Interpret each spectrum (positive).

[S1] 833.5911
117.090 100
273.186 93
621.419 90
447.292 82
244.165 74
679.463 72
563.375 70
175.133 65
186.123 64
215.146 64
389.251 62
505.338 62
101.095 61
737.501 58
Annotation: Unassigned. Retention time: 8.6 min.

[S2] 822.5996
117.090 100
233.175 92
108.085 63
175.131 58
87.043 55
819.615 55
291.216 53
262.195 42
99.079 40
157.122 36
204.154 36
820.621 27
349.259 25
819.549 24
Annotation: Tentative composition C47H85NO8P+. A better scan would help confirm this. Retention time: 8.6 min.

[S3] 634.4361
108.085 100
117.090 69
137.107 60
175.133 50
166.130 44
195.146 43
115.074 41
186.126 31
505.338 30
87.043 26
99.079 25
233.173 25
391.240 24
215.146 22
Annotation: Small ions: 137.107 C8H13N2+, 87.043 C4H7O2+. Retention time: 8.6 min.

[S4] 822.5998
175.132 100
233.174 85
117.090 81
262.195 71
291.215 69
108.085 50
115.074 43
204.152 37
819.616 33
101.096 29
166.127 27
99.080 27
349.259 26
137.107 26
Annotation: Tentative composition C47H85NO8P+. A better scan would help confirm this. Retention time: 8.6 min.

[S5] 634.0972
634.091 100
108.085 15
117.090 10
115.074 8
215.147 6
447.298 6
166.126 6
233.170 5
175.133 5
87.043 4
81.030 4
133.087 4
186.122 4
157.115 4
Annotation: Small ions: 87.043 C4H7O2+. Retention time: 8.6 min.

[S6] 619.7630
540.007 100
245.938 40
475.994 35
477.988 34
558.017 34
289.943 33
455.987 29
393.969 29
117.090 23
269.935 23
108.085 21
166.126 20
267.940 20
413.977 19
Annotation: No annotation. Retention time: 8.6 min.

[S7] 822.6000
233.174 100 C12H25O4+
175.132 88 C9H19O3+
117.090 71 C6H13O2+
262.195 64
291.216 60 C15H31O5+
204.152 52
166.127 40
137.106 32
108.085 32
99.080 30 C6H11O+
157.122 29 C9H17O2+
195.149 22
101.096 21 C6H13O+
115.075 20 C6H11O2+
Annotation: Tentative composition C47H85NO8P+. Retention time: 8.6 min.

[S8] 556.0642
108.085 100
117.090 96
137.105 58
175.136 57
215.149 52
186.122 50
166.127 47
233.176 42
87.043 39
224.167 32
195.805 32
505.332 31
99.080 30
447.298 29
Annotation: Not annotated. Retention time: 8.6 min.

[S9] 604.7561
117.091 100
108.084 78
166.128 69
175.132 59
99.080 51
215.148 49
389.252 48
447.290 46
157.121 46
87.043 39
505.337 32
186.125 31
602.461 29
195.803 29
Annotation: Small ions: 117.091 C6H13O2+, 87.043 C4H7O2+. Retention time: 8.7 min.

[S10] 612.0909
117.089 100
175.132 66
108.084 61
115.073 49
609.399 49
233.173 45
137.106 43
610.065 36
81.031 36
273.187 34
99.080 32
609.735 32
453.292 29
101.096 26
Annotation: Small ions: 101.096 C6H13O+, 99.080 C6H11O+. Retention time: 8.7 min.

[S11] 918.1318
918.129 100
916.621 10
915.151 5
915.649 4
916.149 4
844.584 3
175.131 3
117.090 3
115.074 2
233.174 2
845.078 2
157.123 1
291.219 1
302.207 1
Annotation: Small ions: 157.123 C9H17O2+. Retention time: 8.7 min.

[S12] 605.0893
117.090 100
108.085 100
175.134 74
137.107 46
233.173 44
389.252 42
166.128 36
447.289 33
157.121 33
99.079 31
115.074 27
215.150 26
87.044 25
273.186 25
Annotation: Small ions: 137.107 C8H13N2+, 87.044 C4H7O2+. Retention time: 8.7 min.

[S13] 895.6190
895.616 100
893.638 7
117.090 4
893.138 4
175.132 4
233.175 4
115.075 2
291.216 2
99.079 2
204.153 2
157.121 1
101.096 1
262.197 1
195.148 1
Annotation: Small ions: 101.096 C6H13O+. Retention time: 8.7 min.

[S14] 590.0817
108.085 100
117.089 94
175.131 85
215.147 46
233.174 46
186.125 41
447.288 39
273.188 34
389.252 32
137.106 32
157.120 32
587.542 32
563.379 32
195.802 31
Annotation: No confident match or formula. Retention time: 8.7 min.

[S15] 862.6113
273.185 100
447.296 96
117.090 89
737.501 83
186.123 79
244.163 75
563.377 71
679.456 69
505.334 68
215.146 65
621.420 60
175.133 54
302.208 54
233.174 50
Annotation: Unassigned. Retention time: 8.8 min.
